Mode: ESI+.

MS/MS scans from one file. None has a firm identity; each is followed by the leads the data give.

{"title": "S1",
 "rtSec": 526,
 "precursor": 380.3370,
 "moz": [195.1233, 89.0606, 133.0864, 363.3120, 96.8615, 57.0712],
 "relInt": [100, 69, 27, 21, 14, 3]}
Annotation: Tentatively 3,6,9,12-Tetraoxatetracosan-1-ol, CCCCCCCCCCCCOCCOCCOCCOCCO or a related isomer (C20H42O5, [M+NH4]+). (p = 0.67).
Peaks:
195.1233 C8H19O5+
363.3120 C20H43O5+ (NH3 lost)
Ranked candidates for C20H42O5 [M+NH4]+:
3,6,9,12-Tetraoxatetracosan-1-ol, CCCCCCCCCCCCOCCOCCOCCOCCO, p=67%
2-[2-[2-(2-dodecan-2-yloxyethoxy)ethoxy]ethoxy]ethanol, CCCCCCCCCCC(C)OCCOCCOCCOCCO, p=9%
2-[2-[2-(2-dodecan-3-yloxyethoxy)ethoxy]ethoxy]ethanol, CCCCCCCCCC(CC)OCCOCCOCCOCCO, p=6%
other, p=18%

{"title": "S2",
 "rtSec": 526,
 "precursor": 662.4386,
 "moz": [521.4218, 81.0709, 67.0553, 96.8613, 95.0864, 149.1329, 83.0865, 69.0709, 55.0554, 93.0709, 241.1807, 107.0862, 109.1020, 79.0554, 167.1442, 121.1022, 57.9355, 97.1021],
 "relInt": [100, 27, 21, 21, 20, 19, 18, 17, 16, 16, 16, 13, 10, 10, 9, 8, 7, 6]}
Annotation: Best ion formula, uncertain: C34H65NO9P+. (p = 0.78).
Peaks:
55.0554 C4H7+
67.0553 C5H7+
69.0709 C5H9+
79.0554 C6H7+
81.0709 C6H9+
83.0865 C6H11+
93.0709 C7H9+
95.0864 C7H11+
97.1021 C7H13+
107.0862 C8H11+
109.1020 C8H13+
121.1022 C9H13+
149.1329 C11H17+
167.1442 C11H19O+
241.1807 C14H25O3+
521.4218 C32H57O5+

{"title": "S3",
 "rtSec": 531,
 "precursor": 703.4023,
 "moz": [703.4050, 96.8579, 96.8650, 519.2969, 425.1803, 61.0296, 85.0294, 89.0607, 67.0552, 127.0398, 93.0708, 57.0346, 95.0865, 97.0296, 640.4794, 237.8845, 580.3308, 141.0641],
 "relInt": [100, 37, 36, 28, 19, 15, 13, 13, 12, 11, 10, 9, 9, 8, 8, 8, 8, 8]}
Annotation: By mass alone: 127.0398 C6H7O3+, 97.0296 C5H5O2+, 95.0865 C7H11+, 93.0708 C7H9+, 89.0607 C4H9O2+, 85.0294 C4H5O2+, 67.0552 C5H7+. Often a marker: 89.0607 (polyethylene glycol unit); isomers are possible.

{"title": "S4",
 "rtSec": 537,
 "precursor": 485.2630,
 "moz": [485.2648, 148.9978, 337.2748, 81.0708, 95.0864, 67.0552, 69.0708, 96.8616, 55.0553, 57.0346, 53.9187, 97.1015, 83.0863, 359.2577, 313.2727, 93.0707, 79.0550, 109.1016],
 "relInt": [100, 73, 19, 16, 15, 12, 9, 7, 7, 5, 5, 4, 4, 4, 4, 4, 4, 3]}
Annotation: Tentatively CCCCCC=CCC=CCCCCCCCC(=O)OCC(O)COP(=O)(O)OCC or a related isomer (C23H43O7P, [M+Na]+). Likely class: Glycerophospholipids. This ion alone may not settle the call. (p = 0.55).
Peaks:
55.0553 C4H7+
57.0346 C3H5O+
67.0552 C5H7+
69.0708 C5H9+
79.0550 C6H7+
81.0708 C6H9+
83.0863 C6H11+
93.0707 C7H9+
95.0864 C7H11+
97.1015 C7H13+
109.1016 C8H13+
148.9978 C2H7NaO4P+
337.2748 C21H37O3+
359.2577 C21H36NaO3+
485.2648 C23H43NaO7P+ (precursor)

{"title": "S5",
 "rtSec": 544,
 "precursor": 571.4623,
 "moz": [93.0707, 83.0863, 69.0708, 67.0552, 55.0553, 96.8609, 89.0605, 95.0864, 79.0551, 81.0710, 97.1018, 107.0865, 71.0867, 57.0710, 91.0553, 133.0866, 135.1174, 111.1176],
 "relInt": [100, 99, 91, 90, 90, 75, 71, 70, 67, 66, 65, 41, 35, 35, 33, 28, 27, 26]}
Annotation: By mass alone: 135.1174 C10H15+, 133.0866 C6H13O3+, 111.1176 C8H15+, 107.0865 C8H11+, 97.1018 C7H13+, 95.0864 C7H11+, 93.0707 C7H9+, 91.0553 C7H7+, 89.0605 C4H9O2+, 83.0863 C6H11+, 81.0710 C6H9+, 79.0551 C6H7+, 71.0867 C5H11+, 69.0708 C5H9+, 67.0552 C5H7+, 55.0553 C4H7+. Often a marker: 133.0866 (polyethylene glycol unit), 91.0553 (benzyl or tropylium), 89.0605 (polyethylene glycol unit); isomers are possible.

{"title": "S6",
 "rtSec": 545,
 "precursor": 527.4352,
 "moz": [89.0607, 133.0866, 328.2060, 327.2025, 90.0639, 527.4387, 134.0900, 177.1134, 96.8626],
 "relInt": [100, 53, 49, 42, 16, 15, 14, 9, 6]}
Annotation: By mass alone: 133.0866 C6H13O3+, 89.0607 C4H9O2+. Often a marker: 133.0866 (polyethylene glycol unit), 89.0607 (polyethylene glycol unit); isomers are possible.

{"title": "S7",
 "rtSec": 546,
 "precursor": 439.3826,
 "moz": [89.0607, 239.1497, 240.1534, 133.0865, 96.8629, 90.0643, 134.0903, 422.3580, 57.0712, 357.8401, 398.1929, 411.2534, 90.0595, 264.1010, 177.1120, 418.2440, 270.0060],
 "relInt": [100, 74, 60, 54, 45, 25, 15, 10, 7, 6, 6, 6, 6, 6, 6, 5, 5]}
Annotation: Precursor loses NH3 to 422.3580. By mass alone: 89.0607 C4H9O2+. Often a marker: 89.0607 (polyethylene glycol unit); isomers are possible.

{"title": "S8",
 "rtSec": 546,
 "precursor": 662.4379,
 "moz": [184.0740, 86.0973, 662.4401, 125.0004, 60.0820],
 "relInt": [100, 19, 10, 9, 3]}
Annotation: Likely the lipid PS O-28:2 (C34H64NO9P, [M+H]+). (p = 0.73).
Peaks:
86.0973 C5H12N+
125.0004 C2H6O4P+
184.0740 C5H15NO4P+
662.4401 C34H65NO9P+ (precursor)

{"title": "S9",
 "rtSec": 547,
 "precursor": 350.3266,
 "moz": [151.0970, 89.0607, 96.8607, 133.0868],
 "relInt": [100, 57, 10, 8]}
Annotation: [M+NH4]+ of C19H40O4; probably 2-[2-(2-tridecoxyethoxy)ethoxy]ethanol, CCCCCCCCCCCCCOCCOCCOCCO or a near isomer. Likely class: Organooxygen compounds. (p = 0.73).
Peaks:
151.0970 C6H15O4+
Ranked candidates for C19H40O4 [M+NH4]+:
2-[2-(2-tridecoxyethoxy)ethoxy]ethanol, CCCCCCCCCCCCCOCCOCCOCCO, p=73%
other, p=27%

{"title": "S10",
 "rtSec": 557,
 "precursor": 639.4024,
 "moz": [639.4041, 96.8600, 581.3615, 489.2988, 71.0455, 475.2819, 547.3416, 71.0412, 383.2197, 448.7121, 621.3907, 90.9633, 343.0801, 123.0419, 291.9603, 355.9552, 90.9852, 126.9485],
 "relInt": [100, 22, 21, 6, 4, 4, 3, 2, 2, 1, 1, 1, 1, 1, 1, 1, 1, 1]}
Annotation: Ion C40H56NaO5+, likely [M+Na]+ of C40H56O5; structure open. This ion alone may not settle the call. (p = 0.82).
Peaks:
123.0419 C5H8NaO2+
383.2197 C22H32NaO4+
475.2819 C29H40NaO4+
489.2988 C30H42NaO4+
547.3416 C33H48NaO5+ (C7H8 lost)
581.3615 C37H50NaO4+ (C3H6O lost)
639.4041 C40H56NaO5+ (precursor)

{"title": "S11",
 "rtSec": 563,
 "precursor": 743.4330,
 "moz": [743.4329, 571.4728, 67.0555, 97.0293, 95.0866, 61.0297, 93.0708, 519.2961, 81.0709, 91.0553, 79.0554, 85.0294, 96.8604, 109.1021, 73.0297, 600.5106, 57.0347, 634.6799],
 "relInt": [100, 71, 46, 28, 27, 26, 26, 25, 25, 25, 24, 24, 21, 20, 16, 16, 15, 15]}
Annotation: By mass alone: 109.1021 C8H13+, 97.0293 C5H5O2+, 95.0866 C7H11+, 93.0708 C7H9+, 91.0553 C7H7+, 85.0294 C4H5O2+, 81.0709 C6H9+, 79.0554 C6H7+. Often a marker: 91.0553 (benzyl or tropylium); isomers are possible.

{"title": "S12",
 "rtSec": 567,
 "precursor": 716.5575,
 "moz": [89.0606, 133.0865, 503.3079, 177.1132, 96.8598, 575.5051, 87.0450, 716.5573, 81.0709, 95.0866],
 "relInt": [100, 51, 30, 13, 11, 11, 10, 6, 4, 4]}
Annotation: Tentatively CCCCCCCCCCCCCCOCCOCCOCCOCCOCCOCCOCCOCCOCCOCCOCCO or a related isomer (C36H74O12, [M+NH4]+). Likely class: Organooxygen compounds. (p = 0.59).
Peaks:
81.0709 C6H9+
87.0450 C4H7O2+
89.0606 C4H9O2+
133.0865 C6H13O3+
177.1132 C8H17O4+
503.3079 C22H47O12+
716.5573 C36H78NO12+ (precursor)
Ranked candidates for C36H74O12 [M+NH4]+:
CCCCCCCCCCCCCCOCCOCCOCCOCCOCCOCCOCCOCCOCCOCCOCCO, p=59%
other, p=41%

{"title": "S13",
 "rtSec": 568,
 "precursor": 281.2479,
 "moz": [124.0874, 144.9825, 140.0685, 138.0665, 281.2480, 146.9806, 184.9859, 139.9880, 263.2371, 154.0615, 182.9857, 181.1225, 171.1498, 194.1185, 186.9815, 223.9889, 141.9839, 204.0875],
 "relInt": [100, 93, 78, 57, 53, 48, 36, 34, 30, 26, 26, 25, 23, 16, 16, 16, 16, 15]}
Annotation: Composition C18H33O2+; not identified further. A better scan would help confirm this. Some main peaks are unassigned, so the spectrum may be mixed.

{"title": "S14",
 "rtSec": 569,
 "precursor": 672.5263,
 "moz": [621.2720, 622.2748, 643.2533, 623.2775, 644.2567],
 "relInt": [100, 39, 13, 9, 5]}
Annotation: Composition C34H74NO11+; not identified further. A better scan would help confirm this. Some main peaks are unassigned, so the spectrum may be mixed.

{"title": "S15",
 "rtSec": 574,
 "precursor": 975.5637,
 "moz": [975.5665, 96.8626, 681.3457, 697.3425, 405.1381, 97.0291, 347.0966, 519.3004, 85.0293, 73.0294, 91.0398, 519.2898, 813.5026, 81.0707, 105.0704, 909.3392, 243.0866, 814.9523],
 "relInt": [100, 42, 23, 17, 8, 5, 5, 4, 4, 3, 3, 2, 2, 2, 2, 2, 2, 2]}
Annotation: By mass alone: 97.0291 C5H5O2+, 91.0398 C3H7O3+, 85.0293 C4H5O2+, 73.0294 C3H5O2+.

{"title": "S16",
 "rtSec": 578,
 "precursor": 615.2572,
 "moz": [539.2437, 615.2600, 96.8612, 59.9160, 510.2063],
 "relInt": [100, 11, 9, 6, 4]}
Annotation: Candidate ion formulas, none certain: C34H40NaO9+ (69% of fragment height).

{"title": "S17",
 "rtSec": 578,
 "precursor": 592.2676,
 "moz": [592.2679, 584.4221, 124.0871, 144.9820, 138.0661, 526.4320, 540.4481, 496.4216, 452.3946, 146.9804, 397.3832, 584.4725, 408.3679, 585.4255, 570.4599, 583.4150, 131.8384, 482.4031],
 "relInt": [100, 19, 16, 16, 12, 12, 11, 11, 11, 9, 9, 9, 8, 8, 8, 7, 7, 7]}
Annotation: By mass alone: 138.0661 C6H8N3O+, 124.0871 C6H10N3+.

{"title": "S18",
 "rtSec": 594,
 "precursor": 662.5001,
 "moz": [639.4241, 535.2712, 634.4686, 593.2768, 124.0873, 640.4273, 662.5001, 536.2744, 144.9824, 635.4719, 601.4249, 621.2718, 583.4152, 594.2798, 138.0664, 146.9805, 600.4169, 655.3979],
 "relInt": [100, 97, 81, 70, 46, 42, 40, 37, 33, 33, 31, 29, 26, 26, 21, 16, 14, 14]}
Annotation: By mass alone: 138.0664 C6H8N3O+, 124.0873 C6H10N3+.
